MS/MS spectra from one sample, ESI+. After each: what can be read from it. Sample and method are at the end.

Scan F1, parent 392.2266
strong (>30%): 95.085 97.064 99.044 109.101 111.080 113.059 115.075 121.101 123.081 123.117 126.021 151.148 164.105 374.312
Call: Tentative composition C18H34NO8+. (p = 0.54). RT = 7.1 min.
Peak assignments: 95.085 C7H11+; 97.064 C6H9O+; 99.044 C5H7O2+; 109.101 C8H13+; 111.080 C7H11O+; 113.059 C6H9O2+; 115.075 C6H11O2+; 121.101 C9H13+; 123.081 C8H11O+; 123.117 C9H15+; 151.148 C11H19+

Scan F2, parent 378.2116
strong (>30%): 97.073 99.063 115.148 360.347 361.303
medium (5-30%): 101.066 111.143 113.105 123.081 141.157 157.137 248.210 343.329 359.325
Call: Tentative composition C17H32NO8+. This scan alone may not settle the call. RT = 7.2 min

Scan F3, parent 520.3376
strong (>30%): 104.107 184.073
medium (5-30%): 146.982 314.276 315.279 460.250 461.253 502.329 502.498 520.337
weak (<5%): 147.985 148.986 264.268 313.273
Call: A weak lead: LPC 18:2, C26H50NO7P, [M+H]+. (p = 0.53). RT = 7.2 min.
Peak assignments: 104.107 C5H14NO+; 184.073 C5H15NO4P+; 502.329 C26H49NO6P+; 520.337 C26H51NO7P+ precursor

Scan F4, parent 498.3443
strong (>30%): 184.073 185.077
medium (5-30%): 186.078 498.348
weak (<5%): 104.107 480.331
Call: Tentative composition C24H51NO7P+. Class: Glycerophospholipids. What was isolated is the M+2 isotope of that ion. (p = 0.87). RT = 7.3 min

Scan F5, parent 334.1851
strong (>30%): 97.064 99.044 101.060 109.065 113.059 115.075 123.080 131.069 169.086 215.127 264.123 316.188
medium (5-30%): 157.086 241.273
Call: Ion formula C15H28NO7+; adduct and structure open. This scan alone may not settle the call. (p = 0.95). RT = 7.3 min.
Peak assignments: 97.064 C6H9O+; 99.044 C5H7O2+; 101.060 C5H9O2+; 109.065 C7H9O+; 113.059 C6H9O2+; 115.075 C6H11O2+; 123.080 C8H11O+; 131.069 C6H11O3+; 157.086 C8H13O3+; 169.086 C9H13O3+; 215.127 C11H19O4+; 264.123 C14H18NO4+

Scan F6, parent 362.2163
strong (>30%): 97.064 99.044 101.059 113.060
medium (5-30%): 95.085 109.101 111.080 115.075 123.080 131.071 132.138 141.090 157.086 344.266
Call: Likely formula C17H28O7 ([M+NH4]+, ion C17H32NO7+). (p = 0.80). RT = 7.4 min.
Peak assignments: 95.085 C7H11+; 97.064 C6H9O+; 99.044 C5H7O2+; 101.059 C5H9O2+; 109.101 C8H13+; 111.080 C7H11O+; 113.060 C6H9O2+; 115.075 C6H11O2+; 123.080 C8H11O+; 131.071 C6H11O3+; 141.090 C8H13O2+; 157.086 C8H13O3+

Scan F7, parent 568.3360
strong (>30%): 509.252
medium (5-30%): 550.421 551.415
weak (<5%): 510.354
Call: Tentative composition C28H52NNaO7P+. This scan alone may not settle the call. RT = 7.4 min

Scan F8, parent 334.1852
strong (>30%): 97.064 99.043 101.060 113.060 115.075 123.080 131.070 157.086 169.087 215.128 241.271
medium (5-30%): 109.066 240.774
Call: Likely formula C15H24O7 ([M+NH4]+, ion C15H28NO7+). This scan alone may not settle the call. (p = 0.72). RT = 7.5 min.
Peak assignments: 97.064 C6H9O+; 99.043 C5H7O2+; 101.060 C5H9O2+; 113.060 C6H9O2+; 115.075 C6H11O2+; 123.080 C8H11O+; 131.070 C6H11O3+; 157.086 C8H13O3+; 215.128 C11H19O4+

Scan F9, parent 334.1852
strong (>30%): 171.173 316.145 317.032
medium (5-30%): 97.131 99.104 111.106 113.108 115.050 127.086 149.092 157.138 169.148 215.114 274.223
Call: Ion formula C15H28NO7+; adduct and structure open. This scan alone may not settle the call. RT = 7.5 min

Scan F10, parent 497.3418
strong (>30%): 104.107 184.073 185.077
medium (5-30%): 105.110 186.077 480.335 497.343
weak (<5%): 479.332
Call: Ion formula C24H51NO7P+; adduct and structure open. Class: Glycerophospholipids. What was isolated is the M+1 isotope of that ion. (p = 0.97). RT = 7.5 min

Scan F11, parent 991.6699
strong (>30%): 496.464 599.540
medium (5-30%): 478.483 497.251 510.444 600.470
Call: Ion formula C48H101N2O14P2+; adduct and structure open. This scan alone may not settle the call. (p = 0.95). RT = 7.5 min

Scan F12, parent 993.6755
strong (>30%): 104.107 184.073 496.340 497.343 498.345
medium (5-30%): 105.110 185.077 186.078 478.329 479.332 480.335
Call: Tentative composition C48H101N2O14P2+. What was isolated is the M+2 isotope of that ion. (p = 0.62). RT = 7.6 min

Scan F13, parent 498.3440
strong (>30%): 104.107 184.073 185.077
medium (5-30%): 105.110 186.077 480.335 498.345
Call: Tentative composition C24H51NO7P+. What was isolated is the M+2 isotope of that ion. (p = 0.70). RT = 7.7 min

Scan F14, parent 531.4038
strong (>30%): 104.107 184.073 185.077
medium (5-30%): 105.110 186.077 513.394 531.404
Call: Neutral losses: H2O to 513.394. Fragments with one fitting formula: 104.107 C5H14NO+. Possible markers: 104.107 (choline). RT = 7.8 min

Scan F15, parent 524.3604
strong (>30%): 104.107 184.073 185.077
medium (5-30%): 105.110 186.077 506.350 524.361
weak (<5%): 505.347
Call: Ion formula C26H53NO7P+; adduct and structure open. Class: Glycerophospholipids. What was isolated is the M+2 isotope of that ion. (p = 0.97). RT = 7.8 min

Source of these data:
Mass spectrometer: LTQ Velos ETD
Sample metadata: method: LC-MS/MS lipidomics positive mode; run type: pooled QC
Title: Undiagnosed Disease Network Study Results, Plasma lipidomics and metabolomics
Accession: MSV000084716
